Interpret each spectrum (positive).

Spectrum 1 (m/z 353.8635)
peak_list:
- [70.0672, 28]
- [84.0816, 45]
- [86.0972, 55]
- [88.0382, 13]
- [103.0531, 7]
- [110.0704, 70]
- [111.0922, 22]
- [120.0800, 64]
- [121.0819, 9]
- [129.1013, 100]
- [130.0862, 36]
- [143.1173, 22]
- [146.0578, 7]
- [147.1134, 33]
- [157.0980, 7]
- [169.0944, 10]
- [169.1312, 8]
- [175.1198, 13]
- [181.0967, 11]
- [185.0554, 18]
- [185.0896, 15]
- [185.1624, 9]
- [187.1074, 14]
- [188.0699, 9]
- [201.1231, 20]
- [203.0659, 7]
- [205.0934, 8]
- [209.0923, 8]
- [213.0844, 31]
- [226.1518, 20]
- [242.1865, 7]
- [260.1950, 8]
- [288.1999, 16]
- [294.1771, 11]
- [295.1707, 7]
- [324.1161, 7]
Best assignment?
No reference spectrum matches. Formula: undetermined. Small ions: 147.1134 C6H15N2O2+, 111.0922 C6H11N2+, 86.0972 C5H12N+, 84.0816 C5H10N+. Commonly read as 86.0972 (leucine or isoleucine immonium), 84.0816 (lysine or pipecolate immonium), though other structures fit. Observed at 3.3 min.

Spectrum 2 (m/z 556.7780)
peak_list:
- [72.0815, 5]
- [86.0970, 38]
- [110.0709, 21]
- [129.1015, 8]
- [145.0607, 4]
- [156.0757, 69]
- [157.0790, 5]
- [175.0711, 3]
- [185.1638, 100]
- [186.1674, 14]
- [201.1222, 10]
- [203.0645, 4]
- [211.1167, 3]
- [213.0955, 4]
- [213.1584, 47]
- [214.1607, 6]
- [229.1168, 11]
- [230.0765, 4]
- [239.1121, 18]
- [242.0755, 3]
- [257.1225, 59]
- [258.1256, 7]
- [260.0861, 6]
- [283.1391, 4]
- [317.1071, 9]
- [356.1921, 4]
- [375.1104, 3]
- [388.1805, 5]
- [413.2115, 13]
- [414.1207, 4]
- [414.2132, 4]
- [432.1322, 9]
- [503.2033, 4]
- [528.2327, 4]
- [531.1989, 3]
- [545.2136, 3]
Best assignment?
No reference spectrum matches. Formula: undetermined. Small ions: 86.0970 C5H12N+, 72.0815 C4H10N+. Commonly read as 86.0970 (leucine or isoleucine immonium), though other structures fit. Observed at 3.4 min.

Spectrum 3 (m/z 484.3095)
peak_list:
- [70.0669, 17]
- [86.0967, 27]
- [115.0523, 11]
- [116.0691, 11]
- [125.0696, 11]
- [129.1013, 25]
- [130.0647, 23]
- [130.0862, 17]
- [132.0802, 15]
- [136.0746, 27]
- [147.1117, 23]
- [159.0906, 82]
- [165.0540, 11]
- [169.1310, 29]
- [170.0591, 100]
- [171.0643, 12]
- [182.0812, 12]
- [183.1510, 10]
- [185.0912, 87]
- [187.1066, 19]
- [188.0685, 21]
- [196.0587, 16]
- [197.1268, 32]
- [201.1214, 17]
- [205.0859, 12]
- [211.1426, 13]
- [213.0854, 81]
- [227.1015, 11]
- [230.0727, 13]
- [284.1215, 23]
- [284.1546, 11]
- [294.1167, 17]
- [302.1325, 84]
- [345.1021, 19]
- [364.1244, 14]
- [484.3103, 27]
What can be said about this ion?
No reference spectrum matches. Formula: undetermined. Small ions: 86.0967 C5H12N+. Commonly read as 86.0967 (leucine or isoleucine immonium), though other structures fit. Observed at 3.4 min.

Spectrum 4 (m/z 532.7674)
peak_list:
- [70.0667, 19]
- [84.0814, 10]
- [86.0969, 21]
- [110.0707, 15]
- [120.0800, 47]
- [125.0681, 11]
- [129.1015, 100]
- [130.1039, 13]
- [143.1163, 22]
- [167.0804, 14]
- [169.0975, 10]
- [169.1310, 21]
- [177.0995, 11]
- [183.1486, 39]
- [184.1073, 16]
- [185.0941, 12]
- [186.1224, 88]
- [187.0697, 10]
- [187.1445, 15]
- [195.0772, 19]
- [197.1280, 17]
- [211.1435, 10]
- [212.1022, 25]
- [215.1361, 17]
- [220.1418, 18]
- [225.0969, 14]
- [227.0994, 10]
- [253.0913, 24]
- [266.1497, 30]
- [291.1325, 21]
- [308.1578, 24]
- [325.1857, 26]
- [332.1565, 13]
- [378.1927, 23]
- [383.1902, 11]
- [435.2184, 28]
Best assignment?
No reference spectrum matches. Formula: undetermined. Small ions: 86.0969 C5H12N+, 84.0814 C5H10N+. Commonly read as 86.0969 (leucine or isoleucine immonium), though other structures fit. Observed at 3.4 min.

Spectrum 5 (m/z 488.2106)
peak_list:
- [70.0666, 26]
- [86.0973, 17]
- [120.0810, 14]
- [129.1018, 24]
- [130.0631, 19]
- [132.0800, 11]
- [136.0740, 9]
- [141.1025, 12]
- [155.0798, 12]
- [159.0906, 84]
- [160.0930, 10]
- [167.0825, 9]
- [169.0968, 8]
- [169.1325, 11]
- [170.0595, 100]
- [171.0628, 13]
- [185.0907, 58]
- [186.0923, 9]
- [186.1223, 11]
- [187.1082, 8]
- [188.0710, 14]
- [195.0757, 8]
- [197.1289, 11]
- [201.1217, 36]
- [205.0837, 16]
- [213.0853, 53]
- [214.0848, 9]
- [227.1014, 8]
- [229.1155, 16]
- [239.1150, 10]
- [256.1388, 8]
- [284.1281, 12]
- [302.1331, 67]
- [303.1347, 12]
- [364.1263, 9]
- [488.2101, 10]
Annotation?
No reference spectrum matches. Formula: undetermined. Small ions: 167.0825 C8H11N2O2+, 120.0810 C8H10N+, 86.0973 C5H12N+. Commonly read as 86.0973 (leucine or isoleucine immonium), though other structures fit. Observed at 3.4 min.

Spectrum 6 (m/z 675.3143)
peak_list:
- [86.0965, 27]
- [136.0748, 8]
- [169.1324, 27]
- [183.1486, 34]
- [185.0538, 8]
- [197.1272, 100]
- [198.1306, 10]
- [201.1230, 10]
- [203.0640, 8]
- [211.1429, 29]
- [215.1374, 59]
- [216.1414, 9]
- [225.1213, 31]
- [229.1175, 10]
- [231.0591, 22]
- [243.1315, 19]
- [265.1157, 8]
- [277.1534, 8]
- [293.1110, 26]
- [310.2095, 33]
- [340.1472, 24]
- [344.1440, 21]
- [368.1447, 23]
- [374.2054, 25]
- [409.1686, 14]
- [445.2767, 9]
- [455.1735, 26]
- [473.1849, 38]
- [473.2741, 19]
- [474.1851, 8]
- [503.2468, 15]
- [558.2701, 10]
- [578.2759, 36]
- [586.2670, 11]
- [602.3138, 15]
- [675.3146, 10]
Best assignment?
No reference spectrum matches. Formula: undetermined. Small ions: 86.0965 C5H12N+. Commonly read as 86.0965 (leucine or isoleucine immonium), though other structures fit. Observed at 3.4 min.

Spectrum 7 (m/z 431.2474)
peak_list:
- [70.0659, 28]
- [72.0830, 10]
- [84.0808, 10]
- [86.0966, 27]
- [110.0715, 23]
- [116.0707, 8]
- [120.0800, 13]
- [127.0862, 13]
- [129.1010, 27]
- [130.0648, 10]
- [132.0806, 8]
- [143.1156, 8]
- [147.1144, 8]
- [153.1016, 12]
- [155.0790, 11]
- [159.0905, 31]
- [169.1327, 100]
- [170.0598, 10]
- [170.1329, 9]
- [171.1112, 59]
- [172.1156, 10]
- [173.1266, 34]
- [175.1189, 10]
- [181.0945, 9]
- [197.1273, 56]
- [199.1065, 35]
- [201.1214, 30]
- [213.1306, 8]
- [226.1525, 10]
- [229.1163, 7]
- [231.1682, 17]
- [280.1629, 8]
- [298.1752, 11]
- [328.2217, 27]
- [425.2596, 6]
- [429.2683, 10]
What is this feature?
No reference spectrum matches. Formula: undetermined. Small ions: 116.0707 C5H10NO2+, 110.0715 C5H8N3+, 86.0966 C5H12N+, 84.0808 C5H10N+, 70.0659 C4H8N+. Commonly read as 110.0715 (histidine immonium), 86.0966 (leucine or isoleucine immonium), 70.0659 (proline immonium), though other structures fit. Observed at 3.4 min.

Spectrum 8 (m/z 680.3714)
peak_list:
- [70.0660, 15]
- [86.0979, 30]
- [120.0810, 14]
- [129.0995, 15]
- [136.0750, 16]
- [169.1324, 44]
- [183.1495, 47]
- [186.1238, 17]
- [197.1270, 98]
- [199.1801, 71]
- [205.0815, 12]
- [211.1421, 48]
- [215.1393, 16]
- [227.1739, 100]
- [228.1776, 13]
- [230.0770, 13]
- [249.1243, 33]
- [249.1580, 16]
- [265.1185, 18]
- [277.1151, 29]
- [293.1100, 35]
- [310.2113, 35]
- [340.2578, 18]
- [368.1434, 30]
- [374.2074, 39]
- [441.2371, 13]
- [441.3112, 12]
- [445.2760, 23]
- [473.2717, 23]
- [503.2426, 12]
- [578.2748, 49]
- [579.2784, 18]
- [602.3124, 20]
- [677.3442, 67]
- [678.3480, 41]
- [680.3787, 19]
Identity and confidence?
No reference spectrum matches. Formula: undetermined. Small ions: 120.0810 C8H10N+, 70.0660 C4H8N+. Commonly read as 70.0660 (proline immonium), though other structures fit. Observed at 3.5 min.

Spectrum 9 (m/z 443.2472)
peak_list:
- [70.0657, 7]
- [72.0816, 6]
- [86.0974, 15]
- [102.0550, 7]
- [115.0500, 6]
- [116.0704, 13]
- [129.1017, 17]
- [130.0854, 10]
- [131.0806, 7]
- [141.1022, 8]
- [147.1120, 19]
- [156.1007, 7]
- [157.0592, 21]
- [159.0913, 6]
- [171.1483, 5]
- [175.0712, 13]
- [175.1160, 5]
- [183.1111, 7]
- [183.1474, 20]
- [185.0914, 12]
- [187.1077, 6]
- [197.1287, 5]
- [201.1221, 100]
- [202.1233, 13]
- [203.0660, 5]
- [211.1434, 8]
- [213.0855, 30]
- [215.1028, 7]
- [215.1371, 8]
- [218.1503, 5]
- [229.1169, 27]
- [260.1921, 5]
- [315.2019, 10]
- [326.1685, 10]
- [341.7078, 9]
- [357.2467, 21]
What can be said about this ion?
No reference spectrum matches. Formula: undetermined. Losses from the precursor: C3H2O3 to 357.2467. Small ions: 102.0550 C4H8NO2+, 86.0974 C5H12N+, 72.0816 C4H10N+, 70.0657 C4H8N+. Observed at 3.5 min.

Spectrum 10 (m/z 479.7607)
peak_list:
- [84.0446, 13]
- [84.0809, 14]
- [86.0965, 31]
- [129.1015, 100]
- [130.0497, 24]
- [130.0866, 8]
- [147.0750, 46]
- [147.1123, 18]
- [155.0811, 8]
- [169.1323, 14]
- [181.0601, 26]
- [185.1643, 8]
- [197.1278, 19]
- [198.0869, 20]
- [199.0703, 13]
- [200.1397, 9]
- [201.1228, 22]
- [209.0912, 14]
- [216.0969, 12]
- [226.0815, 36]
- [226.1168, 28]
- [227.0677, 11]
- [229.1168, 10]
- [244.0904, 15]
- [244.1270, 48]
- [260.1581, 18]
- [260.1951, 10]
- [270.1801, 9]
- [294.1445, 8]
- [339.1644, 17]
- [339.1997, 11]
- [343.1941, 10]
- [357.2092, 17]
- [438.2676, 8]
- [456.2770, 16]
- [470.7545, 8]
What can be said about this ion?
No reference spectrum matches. Formula: undetermined. Small ions: 86.0965 C5H12N+, 84.0809 C5H10N+, 84.0446 C4H6NO+. Commonly read as 86.0965 (leucine or isoleucine immonium), though other structures fit. Observed at 3.5 min.

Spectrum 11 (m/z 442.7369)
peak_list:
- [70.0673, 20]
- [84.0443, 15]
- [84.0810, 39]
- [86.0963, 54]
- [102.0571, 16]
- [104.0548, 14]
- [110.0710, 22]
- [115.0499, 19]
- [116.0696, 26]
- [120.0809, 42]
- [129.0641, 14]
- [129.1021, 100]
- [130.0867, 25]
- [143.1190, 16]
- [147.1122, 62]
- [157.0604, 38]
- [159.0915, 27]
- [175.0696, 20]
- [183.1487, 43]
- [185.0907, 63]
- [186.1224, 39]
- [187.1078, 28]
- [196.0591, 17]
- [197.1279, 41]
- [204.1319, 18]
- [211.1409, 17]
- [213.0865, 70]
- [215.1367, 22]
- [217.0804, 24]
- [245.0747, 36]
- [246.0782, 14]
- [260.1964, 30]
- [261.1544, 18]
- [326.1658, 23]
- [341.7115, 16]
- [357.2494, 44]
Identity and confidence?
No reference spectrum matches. Formula: undetermined. Small ions: 143.1190 C7H15N2O+, 130.0867 C6H12NO2+, 120.0809 C8H10N+, 86.0963 C5H12N+, 84.0810 C5H10N+, 84.0443 C4H6NO+. Commonly read as 120.0809 (phenylalanine immonium), 86.0963 (leucine or isoleucine immonium), 84.0810 (lysine or pipecolate immonium), though other structures fit. Observed at 3.5 min.

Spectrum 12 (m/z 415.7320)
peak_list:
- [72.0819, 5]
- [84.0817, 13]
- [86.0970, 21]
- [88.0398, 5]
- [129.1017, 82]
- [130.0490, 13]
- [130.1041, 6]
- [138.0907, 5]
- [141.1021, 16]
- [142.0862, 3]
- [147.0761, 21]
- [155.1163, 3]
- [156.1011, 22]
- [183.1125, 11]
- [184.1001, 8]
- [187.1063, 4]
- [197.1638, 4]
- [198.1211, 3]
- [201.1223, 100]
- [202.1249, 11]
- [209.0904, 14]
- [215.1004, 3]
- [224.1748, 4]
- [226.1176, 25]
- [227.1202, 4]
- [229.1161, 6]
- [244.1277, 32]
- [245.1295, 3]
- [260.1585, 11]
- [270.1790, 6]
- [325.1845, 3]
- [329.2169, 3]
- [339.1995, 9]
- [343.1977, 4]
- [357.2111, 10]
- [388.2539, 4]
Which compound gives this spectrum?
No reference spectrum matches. Formula: undetermined. Small ions: 86.0970 C5H12N+, 84.0817 C5H10N+. Commonly read as 86.0970 (leucine or isoleucine immonium), though other structures fit. Observed at 3.5 min.

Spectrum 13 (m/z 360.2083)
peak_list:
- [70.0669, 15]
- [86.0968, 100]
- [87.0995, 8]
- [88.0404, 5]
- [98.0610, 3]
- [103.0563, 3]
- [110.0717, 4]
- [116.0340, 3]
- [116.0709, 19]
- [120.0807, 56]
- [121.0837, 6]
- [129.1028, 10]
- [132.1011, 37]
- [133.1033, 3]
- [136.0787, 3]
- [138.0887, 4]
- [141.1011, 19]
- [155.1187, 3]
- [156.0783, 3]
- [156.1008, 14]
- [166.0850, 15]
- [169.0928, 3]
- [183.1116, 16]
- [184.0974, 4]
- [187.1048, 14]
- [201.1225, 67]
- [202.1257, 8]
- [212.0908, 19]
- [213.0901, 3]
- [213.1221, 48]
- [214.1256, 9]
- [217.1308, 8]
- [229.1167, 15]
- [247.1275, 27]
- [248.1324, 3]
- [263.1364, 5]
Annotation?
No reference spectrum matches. Formula: undetermined. Small ions: 116.0709 C5H10NO2+, 88.0404 C3H6NO2+, 86.0968 C5H12N+. Commonly read as 86.0968 (leucine or isoleucine immonium), though other structures fit. Observed at 3.5 min.

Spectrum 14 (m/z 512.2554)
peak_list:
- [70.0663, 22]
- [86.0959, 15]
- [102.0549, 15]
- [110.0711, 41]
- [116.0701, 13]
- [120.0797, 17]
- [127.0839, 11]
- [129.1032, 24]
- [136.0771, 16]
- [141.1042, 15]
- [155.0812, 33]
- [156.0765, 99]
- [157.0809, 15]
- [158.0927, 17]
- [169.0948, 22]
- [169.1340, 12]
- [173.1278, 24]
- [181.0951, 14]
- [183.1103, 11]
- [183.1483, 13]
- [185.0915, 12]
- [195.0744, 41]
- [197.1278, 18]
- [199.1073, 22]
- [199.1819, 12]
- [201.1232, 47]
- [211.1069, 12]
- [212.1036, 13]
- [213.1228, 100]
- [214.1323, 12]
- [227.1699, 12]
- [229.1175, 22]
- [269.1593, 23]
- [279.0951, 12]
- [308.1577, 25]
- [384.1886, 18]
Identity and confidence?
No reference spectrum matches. Formula: undetermined. Small ions: 158.0927 C6H12N3O2+, 136.0771 C8H10NO+, 102.0549 C4H8NO2+. Commonly read as 136.0771 (tyrosine immonium), though other structures fit. Observed at 3.5 min.

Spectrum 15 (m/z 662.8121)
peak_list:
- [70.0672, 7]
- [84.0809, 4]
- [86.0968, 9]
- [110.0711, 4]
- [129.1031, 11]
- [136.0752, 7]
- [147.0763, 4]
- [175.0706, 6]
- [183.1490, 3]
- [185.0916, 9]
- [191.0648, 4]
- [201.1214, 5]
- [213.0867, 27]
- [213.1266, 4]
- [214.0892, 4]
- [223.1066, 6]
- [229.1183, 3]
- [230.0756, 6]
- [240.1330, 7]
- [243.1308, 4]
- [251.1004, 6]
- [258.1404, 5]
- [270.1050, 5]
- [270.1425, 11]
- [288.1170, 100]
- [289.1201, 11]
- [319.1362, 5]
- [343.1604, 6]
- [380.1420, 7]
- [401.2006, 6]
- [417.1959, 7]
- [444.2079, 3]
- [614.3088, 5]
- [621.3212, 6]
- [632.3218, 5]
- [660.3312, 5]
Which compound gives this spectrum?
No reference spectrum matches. Formula: undetermined. Small ions: 86.0968 C5H12N+. Observed at 3.6 min.

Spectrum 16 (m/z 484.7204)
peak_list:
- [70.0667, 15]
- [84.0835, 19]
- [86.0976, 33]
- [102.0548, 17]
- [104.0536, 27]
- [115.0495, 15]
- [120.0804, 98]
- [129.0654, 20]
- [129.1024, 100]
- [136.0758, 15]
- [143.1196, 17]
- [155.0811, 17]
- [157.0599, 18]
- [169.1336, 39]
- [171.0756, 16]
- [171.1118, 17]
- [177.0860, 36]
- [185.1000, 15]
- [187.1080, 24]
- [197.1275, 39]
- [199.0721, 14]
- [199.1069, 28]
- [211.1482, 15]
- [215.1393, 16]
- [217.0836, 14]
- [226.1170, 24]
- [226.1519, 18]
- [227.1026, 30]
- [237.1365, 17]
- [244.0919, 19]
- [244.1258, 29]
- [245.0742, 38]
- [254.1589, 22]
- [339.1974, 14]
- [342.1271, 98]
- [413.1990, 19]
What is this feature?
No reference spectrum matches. Formula: undetermined. Small ions: 86.0976 C5H12N+. Commonly read as 86.0976 (leucine or isoleucine immonium), though other structures fit. Observed at 3.6 min.

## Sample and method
Source given for the study: food metagenome
Acquired on: maXis
Study design: Food and beverage samples (tea, coffee, tomato, meat, milk and yogurt) were profiled by untargeted LC-MS/MS as part of a FoodOmics class project. The design is mainly a survey of food types, with some time-course tomato samples.
Extract: ethanol
Method: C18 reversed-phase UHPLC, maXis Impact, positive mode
Material: beef
Project: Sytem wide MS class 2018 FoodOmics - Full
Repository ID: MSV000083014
